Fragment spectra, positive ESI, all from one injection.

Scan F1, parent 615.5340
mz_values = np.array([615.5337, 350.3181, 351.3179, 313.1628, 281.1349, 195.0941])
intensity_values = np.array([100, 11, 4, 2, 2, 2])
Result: Ion formula probably C38H72NaO4+. This scan alone may not settle the call. Retention 593 s.

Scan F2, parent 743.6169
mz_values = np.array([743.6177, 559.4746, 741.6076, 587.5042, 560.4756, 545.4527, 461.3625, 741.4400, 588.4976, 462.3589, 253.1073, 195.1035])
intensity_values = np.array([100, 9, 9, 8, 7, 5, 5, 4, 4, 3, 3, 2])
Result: Ion formula probably C45H84NaO6+. This scan alone may not settle the call. Retention 594 s.

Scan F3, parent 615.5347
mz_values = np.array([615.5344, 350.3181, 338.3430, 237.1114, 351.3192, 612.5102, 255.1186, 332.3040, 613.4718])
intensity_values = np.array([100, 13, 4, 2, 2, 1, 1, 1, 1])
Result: Ranked ion formulas (unconfirmed): C40H71O4+ 0.35. Retention 596 s.

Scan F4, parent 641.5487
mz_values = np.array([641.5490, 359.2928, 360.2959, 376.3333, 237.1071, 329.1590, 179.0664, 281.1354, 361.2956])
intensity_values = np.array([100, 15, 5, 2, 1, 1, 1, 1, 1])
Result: [M+Na]+ of C40H74O4; a weak lead is Ricinoleic acid-C22:1, CCCCCCCCC=CCCCCCCCCCCCC(=O)OC(CC=CCCCCCCCC(=O)O)CCCCCC or something close to it. Class: Fatty Acyls. Another ion of the same compound would help confirm this. Retention 605 s.
Peaks:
  376.3333 = C25H44O2+•
  641.5490 = C40H74NaO4+ (precursor)

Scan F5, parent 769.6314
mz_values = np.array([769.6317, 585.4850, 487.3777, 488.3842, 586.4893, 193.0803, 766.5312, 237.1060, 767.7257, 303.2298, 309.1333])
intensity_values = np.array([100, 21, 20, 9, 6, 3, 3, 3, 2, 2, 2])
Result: Likely formula C47H86O6 ([M+Na]+, ion C47H86NaO6+). Class: Glycerolipids. Retention 610 s.
Peaks:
  303.2298 = C18H32NaO2+
  487.3777 = C31H51O4+
  769.6317 = C47H86NaO6+ (precursor)

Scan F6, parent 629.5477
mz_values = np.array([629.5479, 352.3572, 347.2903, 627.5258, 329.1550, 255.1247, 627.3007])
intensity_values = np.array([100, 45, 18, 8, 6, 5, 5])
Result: Ranked ion formulas (unconfirmed): C36H73N2O6+ 0.10. Retention 615 s.

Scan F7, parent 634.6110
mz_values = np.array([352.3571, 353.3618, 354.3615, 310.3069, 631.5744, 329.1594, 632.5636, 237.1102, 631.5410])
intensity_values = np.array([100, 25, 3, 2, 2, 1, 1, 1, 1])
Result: Ion formula probably C41H80NO3+. Retention 615 s.
Peaks:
  352.3571 = C23H46NO+

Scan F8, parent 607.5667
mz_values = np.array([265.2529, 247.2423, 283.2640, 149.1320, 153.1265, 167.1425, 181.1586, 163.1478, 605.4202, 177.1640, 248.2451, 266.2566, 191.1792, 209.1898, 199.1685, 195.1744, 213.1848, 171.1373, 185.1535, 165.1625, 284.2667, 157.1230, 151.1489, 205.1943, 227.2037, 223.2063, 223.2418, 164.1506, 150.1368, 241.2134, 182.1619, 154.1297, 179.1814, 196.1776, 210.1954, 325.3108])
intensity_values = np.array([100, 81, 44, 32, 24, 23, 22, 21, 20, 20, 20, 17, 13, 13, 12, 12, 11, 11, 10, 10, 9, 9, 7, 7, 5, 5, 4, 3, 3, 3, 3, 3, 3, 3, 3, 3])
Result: Ion formula probably C39H75O4+. Retention 619 s.
Peaks:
  149.1320 = C11H17+
  153.1265 = C10H17O+
  157.1230 = C9H17O2+
  163.1478 = C12H19+
  165.1625 = C12H21+
  167.1425 = C11H19O+
  171.1373 = C10H19O2+
  177.1640 = C13H21+
  181.1586 = C12H21O+
  185.1535 = C11H21O2+
  191.1792 = C14H23+
  195.1744 = C13H23O+
  199.1685 = C12H23O2+
  205.1943 = C15H25+
  209.1898 = C14H25O+
  213.1848 = C13H25O2+
  247.2423 = C18H31+
  265.2529 = C18H33O+

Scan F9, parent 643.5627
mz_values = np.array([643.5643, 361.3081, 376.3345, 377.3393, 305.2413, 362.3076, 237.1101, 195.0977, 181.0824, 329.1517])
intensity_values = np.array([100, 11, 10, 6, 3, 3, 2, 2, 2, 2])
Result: Likely formula C40H76O4 ([M+Na]+, ion C40H76NaO4+). Class: Fatty Acyls. Retention 655 s.
Chance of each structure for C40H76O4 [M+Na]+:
  12-[(Z)-docos-13-enoyl]oxyoctadecanoic acid, CCCCCCCCC=CCCCCCCCCCCCC(=O)OC(CCCCCC)CCCCCCCCCCC(=O)O 5%
  9-[(Z)-docos-13-enoyl]oxyoctadecanoic acid, CCCCCCCCC=CCCCCCCCCCCCC(=O)OC(CCCCCCCCC)CCCCCCCC(=O)O 3%
  dioctadecyl (E)-but-2-enedioate, CCCCCCCCCCCCCCCCCCOC(=O)C=CC(=O)OCCCCCCCCCCCCCCCCCC 3%
  other 89%
Peaks:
  181.0824 = C8H14NaO3+
  237.1101 = C11H18NaO4+
  643.5643 = C40H76NaO4+ (precursor)

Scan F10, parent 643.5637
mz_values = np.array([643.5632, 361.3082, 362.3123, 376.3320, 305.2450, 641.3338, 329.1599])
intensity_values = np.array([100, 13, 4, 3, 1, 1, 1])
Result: Likely formula C40H76O4 ([M+Na]+, ion C40H76NaO4+). Class: Fatty Acyls. Retention 657 s.
Chance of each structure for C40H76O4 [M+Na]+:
  12-[(Z)-docos-13-enoyl]oxyoctadecanoic acid, CCCCCCCCC=CCCCCCCCCCCCC(=O)OC(CCCCCC)CCCCCCCCCCC(=O)O 5%
  9-[(Z)-docos-13-enoyl]oxyoctadecanoic acid, CCCCCCCCC=CCCCCCCCCCCCC(=O)OC(CCCCCCCCC)CCCCCCCC(=O)O 3%
  dioctadecyl (E)-but-2-enedioate, CCCCCCCCCCCCCCCCCCOC(=O)C=CC(=O)OCCCCCCCCCCCCCCCCCC 3%
  other 89%
Peaks:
  305.2450 = C18H34NaO2+
  376.3320 = C25H44O2+•
  643.5632 = C40H76NaO4+ (precursor)

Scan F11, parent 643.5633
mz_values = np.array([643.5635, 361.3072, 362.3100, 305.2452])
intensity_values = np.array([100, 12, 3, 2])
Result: Likely formula C40H76O4 ([M+Na]+, ion C40H76NaO4+). Class: Fatty Acyls. Retention 663 s.
Chance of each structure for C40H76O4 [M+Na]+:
  12-[(Z)-docos-13-enoyl]oxyoctadecanoic acid, CCCCCCCCC=CCCCCCCCCCCCC(=O)OC(CCCCCC)CCCCCCCCCCC(=O)O 7%
  16-[(Z)-octadec-9-enoyl]oxydocosanoic acid, CCCCCCCCC=CCCCCCCCC(=O)OC(CCCCCC)CCCCCCCCCCCCCCC(=O)O 5%
  9-[(Z)-docos-13-enoyl]oxyoctadecanoic acid, CCCCCCCCC=CCCCCCCCCCCCC(=O)OC(CCCCCCCCC)CCCCCCCC(=O)O 4%
  10-[(Z)-docos-13-enoyl]oxyoctadecanoic acid, CCCCCCCCC=CCCCCCCCCCCCC(=O)OC(CCCCCCCC)CCCCCCCCC(=O)O 3%
  11-[(Z)-docos-13-enoyl]oxyoctadecanoic acid, CCCCCCCCC=CCCCCCCCCCCCC(=O)OC(CCCCCCC)CCCCCCCCCC(=O)O 3%
  other 78%
Peaks:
  305.2452 = C18H34NaO2+
  361.3072 = C22H42NaO2+
  643.5635 = C40H76NaO4+ (precursor)

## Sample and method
Mass spectrometer: maXis
Material: synthetic acyl ester mixture with fatty acid C18:1
Method: LC-MS/MS, maXis Q-ToF, positive mode
Run type: standard
Data set: Synthetic mixtures of acyl esters
Tags: acyl esters, lipid
